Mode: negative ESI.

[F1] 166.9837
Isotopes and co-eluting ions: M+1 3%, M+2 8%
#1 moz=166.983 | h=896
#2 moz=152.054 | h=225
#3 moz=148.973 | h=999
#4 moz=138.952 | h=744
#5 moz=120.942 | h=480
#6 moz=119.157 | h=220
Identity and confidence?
Reads as inorganic or metal-containing ion. Eluted at 964 s. CE 35.

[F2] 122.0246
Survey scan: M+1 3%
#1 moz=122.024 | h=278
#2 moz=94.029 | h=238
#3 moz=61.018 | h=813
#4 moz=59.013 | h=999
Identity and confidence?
Ion C6H4NO2-, likely [M-H]- of C6H5NO2; structure open. Eluted at 965 s. CE 35.

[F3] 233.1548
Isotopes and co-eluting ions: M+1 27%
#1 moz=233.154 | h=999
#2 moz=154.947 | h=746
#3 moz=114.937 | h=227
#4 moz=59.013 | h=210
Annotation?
Tentative composition C15H21O2-. Eluted at 965 s. CE 35.

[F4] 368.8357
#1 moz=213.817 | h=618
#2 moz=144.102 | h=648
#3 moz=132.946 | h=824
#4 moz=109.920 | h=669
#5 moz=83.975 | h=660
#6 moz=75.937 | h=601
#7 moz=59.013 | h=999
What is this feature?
Reads as inorganic or metal-containing ion. Eluted at 965 s. CE 35.

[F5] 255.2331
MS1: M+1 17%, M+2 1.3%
#1 moz=255.233 | h=678 | assignment=C16H31O2- precursor
#2 moz=156.990 | h=37
#3 moz=89.987 | h=32
#4 moz=59.014 | h=999 | assignment=C2H3O2-
What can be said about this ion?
Ion C16H31O2-, likely [M-H]- of C16H32O2; structure open. Eluted at 965 s. CE 35.
Structure candidates for C16H32O2 [M-H]-, most likely first: Tetradecyl acetate, CCCCCCCCCCCCCCOC(C)=O: 23%; not listed: 77%

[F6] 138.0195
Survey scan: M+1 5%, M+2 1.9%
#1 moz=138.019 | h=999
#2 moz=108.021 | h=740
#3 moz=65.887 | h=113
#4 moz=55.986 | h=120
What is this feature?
Tentative composition C6H4NO3-. Eluted at 965 s. CE 35.

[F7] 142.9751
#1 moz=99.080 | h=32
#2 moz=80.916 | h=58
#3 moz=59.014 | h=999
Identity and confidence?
Tentative composition C2H4ClO5-. This ion alone may not settle the call. The spectrum may be mixed. Eluted at 966 s. CE 35.

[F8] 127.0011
#1 moz=104.095 | h=250
#2 moz=95.133 | h=204
#3 moz=59.014 | h=999 | assignment=C2H3O2- (CHNaO2 lost)
#4 moz=53.046 | h=213
Annotation?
Tentative composition C3H4NaO4-. This ion alone may not settle the call. Eluted at 966 s. CE 35.

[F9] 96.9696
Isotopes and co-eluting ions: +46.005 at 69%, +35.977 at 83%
#1 moz=93.128 | h=85
#2 moz=78.959 | h=584 | assignment=CClO2- (H2O lost)
#3 moz=60.993 | h=999 | assignment=CHO3- (HCl lost)
#4 moz=60.931 | h=110
Annotation?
Ion CH2ClO3-, likely [M-H]- of CH3ClO3; structure open. A better scan would help confirm this. Eluted at 967 s. CE 35.
Structure candidates, most likely first: chloromethanetriol, OC(O)(O)Cl as [M-H]-: 21%; Carbonic acid, O=C(O)O as [M+Cl]-: 6%; not listed: 73%

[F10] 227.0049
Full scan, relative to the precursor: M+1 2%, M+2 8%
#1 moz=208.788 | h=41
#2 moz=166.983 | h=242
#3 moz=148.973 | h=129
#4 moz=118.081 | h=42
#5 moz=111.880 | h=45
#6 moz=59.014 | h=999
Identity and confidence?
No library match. Ranked ion formulas (unconfirmed): C6H11O5S2-, score 0.42. Precursor loses C2H4O2 to 166.983. Eluted at 967 s. CE 35.

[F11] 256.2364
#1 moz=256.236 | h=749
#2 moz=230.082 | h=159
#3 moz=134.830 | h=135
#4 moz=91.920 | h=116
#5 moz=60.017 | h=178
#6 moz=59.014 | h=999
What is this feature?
Ion C16H31O2-, likely [M-H]- of C16H32O2; structure open. What was isolated is the M+1 isotope of that ion. Eluted at 968 s. CE 35.

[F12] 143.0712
#1 moz=80.916 | h=34
#2 moz=59.014 | h=999 | assignment=C2H3O2- (C5H8O lost)
Identity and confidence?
Ion C7H11O3-, likely [M-H]- of C7H12O3; structure open. The spectrum may be mixed. Eluted at 968 s. CE 35.

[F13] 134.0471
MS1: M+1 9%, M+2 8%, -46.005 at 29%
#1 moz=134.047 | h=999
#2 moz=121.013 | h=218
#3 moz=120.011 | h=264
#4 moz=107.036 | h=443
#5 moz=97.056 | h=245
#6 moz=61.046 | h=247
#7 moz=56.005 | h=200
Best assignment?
Tentative composition C5H4N5-. Eluted at 968 s. CE 35.

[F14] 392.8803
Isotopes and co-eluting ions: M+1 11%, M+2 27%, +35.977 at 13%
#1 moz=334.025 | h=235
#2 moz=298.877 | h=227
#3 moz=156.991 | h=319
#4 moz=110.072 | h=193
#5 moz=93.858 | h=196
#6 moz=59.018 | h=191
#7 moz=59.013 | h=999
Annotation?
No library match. Formula: undetermined. Eluted at 968 s. CE 35.

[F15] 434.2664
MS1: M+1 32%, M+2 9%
#1 moz=375.245 | h=105
#2 moz=374.244 | h=999 | assignment=C21H32N3O3- (C2H4O2 lost)
#3 moz=247.090 | h=70
#4 moz=178.974 | h=75
#5 moz=172.965 | h=75
#6 moz=168.892 | h=78
#7 moz=138.889 | h=81
#8 moz=75.914 | h=60
#9 moz=73.022 | h=68
#10 moz=59.014 | h=128 | assignment=C2H3O2-
Which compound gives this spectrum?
Tentative composition C23H36N3O5-. A better scan would help confirm this. Eluted at 968 s. CE 35.

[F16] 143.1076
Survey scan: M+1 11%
#1 moz=143.107 | h=229 | assignment=C8H15O2- precursor
#2 moz=80.916 | h=62
#3 moz=59.014 | h=999 | assignment=C2H3O2- (C6H12 lost)
What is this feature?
Ion C8H15O2-, likely [M-H]- of C8H16O2; structure open. Eluted at 969 s. CE 35.
Structure candidates for C8H16O2 [M-H]-, most likely first: Hexyl acetate, CCCCCCOC(C)=O: 25%; not listed: 75%

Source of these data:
Sample origin: Vibrio cholerae
Instrument: Thermo Fusion Orbitrap
Sample: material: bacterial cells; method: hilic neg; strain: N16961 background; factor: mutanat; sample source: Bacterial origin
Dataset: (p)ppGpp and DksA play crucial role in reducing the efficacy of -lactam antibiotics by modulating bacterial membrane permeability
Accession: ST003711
